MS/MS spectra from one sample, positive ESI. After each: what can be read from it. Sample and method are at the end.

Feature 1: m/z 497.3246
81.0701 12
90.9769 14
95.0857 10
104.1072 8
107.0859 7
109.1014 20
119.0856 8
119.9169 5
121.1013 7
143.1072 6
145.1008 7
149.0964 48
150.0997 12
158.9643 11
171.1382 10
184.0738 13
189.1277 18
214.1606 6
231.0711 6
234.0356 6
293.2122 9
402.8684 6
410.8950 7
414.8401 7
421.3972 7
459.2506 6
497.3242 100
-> Fragments with one fitting formula: 171.1382 C10H19O2+, 149.0964 C10H13O+, 143.1072 C8H15O2+, 121.1013 C9H13+, 119.0856 C9H11+, 109.1014 C8H13+, 107.0859 C8H11+, 104.1072 C5H14NO+, 95.0857 C7H11+, 81.0701 C6H9+. Commonly read as 104.1072 (choline), though other structures fit. Eluted at 4.2 min.

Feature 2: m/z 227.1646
55.0549 12 C4H7+ (C9H16O3 lost)
67.0547 34 C5H7+ (C8H16O3 lost)
69.0703 17 C5H9+ (C8H14O3 lost)
71.0496 8 C4H7O+ (C9H16O2 lost)
79.0546 12 C6H7+ (C7H16O3 lost)
81.0702 63 C6H9+ (C7H14O3 lost)
83.0858 21 C6H11+ (C7H12O3 lost)
90.9768 100
91.0544 21 C7H7+ (C6H16O3 lost)
93.0701 34 C7H9+ (C6H14O3 lost)
95.0856 42 C7H11+ (C6H12O3 lost)
97.0649 10 C6H9O+ (C7H14O2 lost)
97.1013 9 C7H13+ (C6H10O3 lost)
107.0857 20 C8H11+ (C5H12O3 lost)
109.1014 14 C8H13+ (C5H10O3 lost)
111.0806 9 C7H11O+ (C6H12O2 lost)
117.0701 10 C9H9+ (C4H14O3 lost)
119.0858 8 C9H11+ (C4H12O3 lost)
121.1013 14 C9H13+ (C4H10O3 lost)
131.0859 11 C10H11+ (C3H12O3 lost)
133.1015 23 C10H13+ (C3H10O3 lost)
135.1171 19 C10H15+ (C3H8O3 lost)
147.1170 20 C11H15+ (C2H8O3 lost)
149.1327 35 C11H17+ (C2H6O3 lost)
159.1172 21 C12H15+ (CH8O3 lost)
175.1487 14
177.1278 8 C12H17O+ (CH6O2 lost)
195.1381 12 C12H19O2+ (CH4O lost)
-> C13H23O3+; most likely C13H22O3 as [M+H]+. No structure assigned. Estimated probability 0.86. Eluted at 4.3 min.

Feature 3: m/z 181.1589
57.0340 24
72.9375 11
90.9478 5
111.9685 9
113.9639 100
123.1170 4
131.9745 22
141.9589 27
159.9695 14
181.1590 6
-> Ion formula C12H21O+; adduct and structure open. Another ion of the same compound would help confirm this. Some main peaks are unassigned, so the spectrum may be mixed. Eluted at 4.3 min.

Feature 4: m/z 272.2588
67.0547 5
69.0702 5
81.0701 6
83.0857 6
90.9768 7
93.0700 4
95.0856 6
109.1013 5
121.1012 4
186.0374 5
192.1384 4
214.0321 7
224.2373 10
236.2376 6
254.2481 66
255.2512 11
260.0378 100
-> C16H34NO2+; most likely C16H33NO2 as [M+H]+. No structure assigned. Some main peaks are unassigned, so the spectrum may be mixed. Eluted at 4.3 min.

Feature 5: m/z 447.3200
73.8998 5
74.0604 5 C3H8NO+
93.0698 5 C7H9+
95.0857 14 C7H11+
97.0651 5 C6H9O+
105.0700 5 C8H9+
119.0854 7 C9H11+
123.0803 6 C8H11O+
125.0964 6 C8H13O+
135.0807 10 C9H11O+
149.1335 7 C11H17+
153.1002 7 C6H14N2NaO+
158.1693 6
172.0456 5
209.0965 5 C15H13O+
324.2072 6
447.3200 100 C24H44N2NaO4+ (precursor)
-> Tentative composition C24H44N2NaO4+. Another ion of the same compound would help confirm this. Estimated probability 0.75. Eluted at 4.3 min.

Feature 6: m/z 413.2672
57.0341 2 C3H5O+
57.0704 4 C4H9+
62.0605 6
67.0546 3 C5H7+
69.0704 2 C5H9+
71.0860 3 C5H11+
72.0096 2
81.0701 4 C6H9+
83.0857 2 C6H11+
95.0856 4 C7H11+
97.1014 4 C7H13+
98.9843 2
107.0857 3 C8H11+
109.1013 5 C8H13+
120.1027 2
121.1015 2 C9H13+
123.1169 2 C9H15+
147.1171 2 C11H15+
149.0964 2 C10H13O+
155.0107 5
161.1324 3 C12H17+
240.2315 2
253.0592 2
271.2272 32 C16H31O3+ (C8H7NaO lost)
272.2303 14
281.2477 2 C18H33O2+ (C6H5NaO2 lost)
299.2588 4 C18H35O3+ (C6H3NaO lost)
413.2669 100 C24H38NaO4+ (precursor)
-> Tentative composition C24H38NaO4+. This scan alone may not settle the call. Estimated probability 0.79. Eluted at 4.3 min.
Structure candidates for C24H38O4 [M+Na]+, most likely first: 3a,7k-chenodeoxy-cholic-acid, CC(CCC(=O)O)C1CCC2C3C(=O)CC4CC(O)CCC4(C)C3CCC12C, p=0.08; 12alpha-hydroxy-3-oxo-5beta-cholan-24-oate, CC(CCC(=O)O)C1CCC2C3CCC4CC(=O)CCC4(C)C3CC(O)C12C, p=0.04; other, p=0.88

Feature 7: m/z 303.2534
55.0548 21 C4H7+
57.0704 19 C4H9+
67.0547 20 C5H7+
69.0703 81 C5H9+
81.0702 65 C6H9+
83.0858 63 C6H11+
90.9768 100
93.0700 27 C7H9+
95.0857 68 C7H11+
97.0649 18 C6H9O+
97.1013 80 C7H13+
107.0856 29 C8H11+ (C9H24O4 lost)
109.1013 43 C8H13+ (C9H22O4 lost)
111.1169 36 C8H15+ (C9H20O4 lost)
121.1013 61 C9H13+ (C8H22O4 lost)
123.1170 20 C9H15+ (C8H20O4 lost)
133.1013 33 C10H13+ (C7H22O4 lost)
135.1170 61 C10H15+ (C7H20O4 lost)
139.1120 16 C9H15O+ (C8H20O3 lost)
147.1169 29 C11H15+ (C6H20O4 lost)
149.0963 24 C10H13O+ (C7H22O3 lost)
149.1327 19 C11H17+ (C6H18O4 lost)
151.1121 15 C10H15O+ (C7H20O3 lost)
161.1326 20 C12H17+ (C5H18O4 lost)
217.1954 72 C16H25+ (CH10O4 lost)
235.2060 70 C16H27O+ (CH8O3 lost)
253.2168 27 C16H29O2+ (CH6O2 lost)
287.2046 47
-> C17H35O4+; most likely C17H34O4 as [M+H]+. No structure assigned. Class: Fatty Acyls. Estimated probability 0.98. Eluted at 4.4 min.
Structure candidates for C17H34O4 [M+H]+, most likely first: methyl 10,16-dihydroxyhexadecanoate, COC(=O)CCCCCCCCC(O)CCCCCCO, p=0.28; methyl 9,16-dihydroxyhexadecanoate, COC(=O)CCCCCCCC(O)CCCCCCCO, p=0.14; methyl 7,16-dihydroxyhexadecanoate, COC(=O)CCCCCC(O)CCCCCCCCCO, p=0.04; methyl 8,16-dihydroxyhexadecanoate, COC(=O)CCCCCCC(O)CCCCCCCCO, p=0.03; other, p=0.51

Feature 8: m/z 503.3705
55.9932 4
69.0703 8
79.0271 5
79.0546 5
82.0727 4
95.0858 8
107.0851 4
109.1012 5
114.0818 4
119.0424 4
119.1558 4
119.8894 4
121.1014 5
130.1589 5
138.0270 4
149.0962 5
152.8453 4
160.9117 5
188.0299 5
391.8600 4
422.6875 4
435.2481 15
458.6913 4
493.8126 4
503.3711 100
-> Fragments with one fitting formula: 149.0962 C10H13O+, 130.1589 C8H20N+, 121.1014 C9H13+, 109.1012 C8H13+, 95.0858 C7H11+, 79.0546 C6H7+, 69.0703 C5H9+. Eluted at 4.5 min.

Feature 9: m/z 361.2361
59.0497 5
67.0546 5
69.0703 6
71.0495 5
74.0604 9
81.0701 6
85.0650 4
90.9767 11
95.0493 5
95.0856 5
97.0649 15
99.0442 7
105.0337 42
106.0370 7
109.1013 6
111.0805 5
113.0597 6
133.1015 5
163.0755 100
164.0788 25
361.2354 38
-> Fragments with one fitting formula: 113.0597 C6H9O2+, 109.1013 C8H13+, 99.0442 C5H7O2+, 97.0649 C6H9O+, 95.0856 C7H11+, 95.0493 C6H7O+, 81.0701 C6H9+, 74.0604 C3H8NO+, 71.0495 C4H7O+, 69.0703 C5H9+, 59.0497 C3H7O+. Formula candidates: C20H34NaO4+ (78% of fragment height). Eluted at 4.5 min.

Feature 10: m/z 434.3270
57.0707 5 C4H9+
69.0339 7 C4H5O+
81.0702 6 C6H9+
90.9769 8
91.0544 4 C7H7+
105.0698 5 C8H9+
107.0857 13 C8H11+
108.0891 4
109.1012 6 C8H13+
119.0858 100 C9H11+
120.0891 50
121.0924 7
130.9219 4
135.0807 33 C9H11O+
135.1171 4 C10H15+
136.0842 15
151.0755 6 C9H11O2+
191.1069 12 C12H15O2+
273.1463 5
280.8574 4
325.2529 5 C23H33O+ (C3H11NO3 lost)
371.2590 7 C24H35O3+ (C2H9NO lost)
-> Tentative composition C26H44NO4+. This scan alone may not settle the call. Estimated probability 0.76. Eluted at 4.6 min.

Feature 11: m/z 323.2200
62.0606 39
67.0547 6 C5H7+
71.0858 4 C5H11+
81.0702 10 C6H9+
83.0857 4 C6H11+
91.0543 4 C7H7+
93.0701 6 C7H9+
95.0492 3 C6H7O+
95.0857 14 C7H11+
97.0649 3 C6H9O+
107.0856 7 C8H11+
109.1015 4 C8H13+
111.0806 4 C7H11O+
121.1013 8 C9H13+
123.1170 3 C9H15+
131.0855 4 C10H11+ (C7H21NaO4 lost)
133.1015 4 C10H13+ (C7H19NaO4 lost)
135.1170 7 C10H15+ (C7H17NaO4 lost)
149.1328 4 C11H17+ (C6H15NaO4 lost)
159.1172 5 C12H15+ (C5H17NaO4 lost)
163.1124 4 C11H15O+ (C6H17NaO3 lost)
163.1485 3 C12H19+ (C5H13NaO4 lost)
170.0742 3
199.1694 30 C12H23O2+ (C5H9NaO2 lost)
281.2014 4
294.8233 4
309.3033 4
323.2200 100 C17H32NaO4+ (precursor)
-> C17H32NaO4+; most likely C17H32O4 as [M+Na]+. No structure assigned. Class: Fatty Acyls. Another ion of the same compound would help confirm this. Estimated probability 0.92. Eluted at 4.6 min.

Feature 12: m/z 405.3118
69.0703 26 C5H9+
72.0812 29 C4H10N+
81.0702 13 C6H9+
83.0858 17 C6H11+
91.0544 10 C7H7+
93.0701 13 C7H9+
95.0857 15 C7H11+
109.1014 14 C8H13+
114.0916 92 C6H12NO+
119.0858 12 C9H11+
121.1016 10 C9H13+
123.0807 10 C8H11O+
131.0857 10 C10H11+
131.1182 60 C6H15N2O+
135.0807 13 C9H11O+
147.0807 17 C10H11O+
151.0757 42 C9H11O2+
163.0756 37 C10H11O2+
175.1121 16 C12H15O+
247.2059 10 C17H27O+ (C7H14N2O2 lost)
257.1909 12 C18H25O+ (C6H16N2O2 lost)
259.2064 18 C18H27O+ (C6H14N2O2 lost)
275.2012 33 C18H27O2+ (C6H14N2O lost)
335.2369 9
346.2739 10 C22H36NO2+ (C2H5NO lost)
353.2485 16
371.2580 20
405.3119 100 C24H41N2O3+ (precursor)
-> Tentative composition C24H41N2O3+. Another ion of the same compound would help confirm this. Estimated probability 0.75. Eluted at 4.7 min.

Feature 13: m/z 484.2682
57.0704 8 C4H9+
60.0449 7 C2H6NO+
69.0703 6 C5H9+
71.0859 5 C5H11+
81.0701 9 C6H9+
88.0395 63 C3H6NO2+
95.0857 12 C7H11+
98.9843 5 H4O4P+
106.0501 28 C3H8NO3+
109.1014 6 C8H13+
155.0106 26 C3H8O5P+
167.9798 6
173.0211 8 C3H10O6P+
299.2585 100 C18H35O3+ (C3H8NO6P lost)
300.2618 12
312.2538 10 C18H34NO3+ (C3H9O6P lost)
379.2251 9 C18H36O6P+ (C3H7NO3 lost)
-> A weak lead: LPS 15:0, C21H42NO9P, [M+H]+. Estimated probability 0.63. Eluted at 4.7 min.

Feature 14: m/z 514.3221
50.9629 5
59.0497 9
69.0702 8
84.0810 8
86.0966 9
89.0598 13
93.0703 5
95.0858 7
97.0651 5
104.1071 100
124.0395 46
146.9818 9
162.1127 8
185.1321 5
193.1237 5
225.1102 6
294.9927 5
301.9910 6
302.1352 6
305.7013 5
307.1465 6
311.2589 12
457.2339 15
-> Fragments with one fitting formula: 162.1127 C7H16NO3+, 124.0395 C6H6NO2+, 104.1071 C5H14NO+, 97.0651 C6H9O+, 95.0858 C7H11+, 89.0598 C4H9O2+, 86.0966 C5H12N+, 84.0810 C5H10N+, 69.0702 C5H9+, 59.0497 C3H7O+. Commonly read as 104.1071 (choline), though other structures fit. Eluted at 4.7 min.

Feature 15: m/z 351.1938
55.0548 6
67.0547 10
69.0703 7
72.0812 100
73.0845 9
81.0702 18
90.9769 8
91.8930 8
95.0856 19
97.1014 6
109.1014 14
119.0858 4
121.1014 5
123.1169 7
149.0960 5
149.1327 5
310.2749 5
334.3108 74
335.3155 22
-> Tentative composition C18H32KO4+. Another ion of the same compound would help confirm this. Eluted at 4.8 min.

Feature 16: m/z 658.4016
57.0341 5 C3H5O+
57.0704 15 C4H9+
67.0547 6 C5H7+
69.0703 8 C5H9+
71.0859 15 C5H11+
73.0287 4 C3H5O2+
81.0702 14 C6H9+
83.0857 8 C6H11+
85.0286 21 C4H5O2+
85.1015 8 C6H13+
95.0857 27 C7H11+
97.0287 8 C5H5O2+
97.1013 5 C7H13+
109.1013 18 C8H13+
123.1170 10 C9H15+
125.1329 4 C9H17+
127.0392 12 C6H7O3+
145.0498 9 C6H9O4+
163.0606 4 C6H11O5+
225.2213 20 C15H29O+
243.2315 5 C15H31O2+
299.2585 100 C18H35O3+
300.2621 19
317.2691 13 C18H37O4+
339.3700 4
381.9476 4
-> Tentative composition C30H60NO14+. Eluted at 4.8 min.

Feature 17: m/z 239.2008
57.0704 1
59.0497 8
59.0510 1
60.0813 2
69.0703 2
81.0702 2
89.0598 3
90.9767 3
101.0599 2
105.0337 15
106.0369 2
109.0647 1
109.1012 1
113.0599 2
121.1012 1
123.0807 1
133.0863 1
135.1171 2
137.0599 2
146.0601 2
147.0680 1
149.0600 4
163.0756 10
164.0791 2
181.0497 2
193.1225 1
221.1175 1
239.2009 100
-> Ion formula C15H27O2+; adduct and structure open. Eluted at 4.9 min.

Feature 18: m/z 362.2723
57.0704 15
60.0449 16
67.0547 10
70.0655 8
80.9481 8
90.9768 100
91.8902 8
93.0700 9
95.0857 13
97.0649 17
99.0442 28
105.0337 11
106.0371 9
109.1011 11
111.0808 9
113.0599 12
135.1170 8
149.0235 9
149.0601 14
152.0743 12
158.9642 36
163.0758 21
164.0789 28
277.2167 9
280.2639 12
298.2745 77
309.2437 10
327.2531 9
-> Fragments with one fitting formula: 135.1170 C10H15+, 113.0599 C6H9O2+, 111.0808 C7H11O+, 109.1011 C8H13+, 99.0442 C5H7O2+, 97.0649 C6H9O+, 95.0857 C7H11+, 93.0700 C7H9+, 70.0655 C4H8N+, 67.0547 C5H7+, 60.0449 C2H6NO+, 57.0704 C4H9+. Eluted at 4.9 min.

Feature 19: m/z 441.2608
57.0341 5 C3H5O+
57.0704 6 C4H9+
69.0703 8 C5H9+
81.0702 4 C6H9+
83.0857 8 C6H11+
85.0286 10 C4H5O2+
97.1013 5 C7H13+
98.9843 41 H4O4P+
109.1012 5 C8H13+
123.1170 5 C9H15+
149.0964 11 C10H13O+
155.0106 100 C3H8O5P+
173.0211 12 C3H10O6P+
229.0475 12 C6H14O7P+
-> A weak lead: LPG O-14:1, C20H41O8P, [M+H]+. Estimated probability 0.63. Eluted at 4.9 min.

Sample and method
Source: Mus musculus
Instrument: Q Exactive
Sample: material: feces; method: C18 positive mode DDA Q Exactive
Dataset: Maternal Infant Mouse Antibiotics
MassIVE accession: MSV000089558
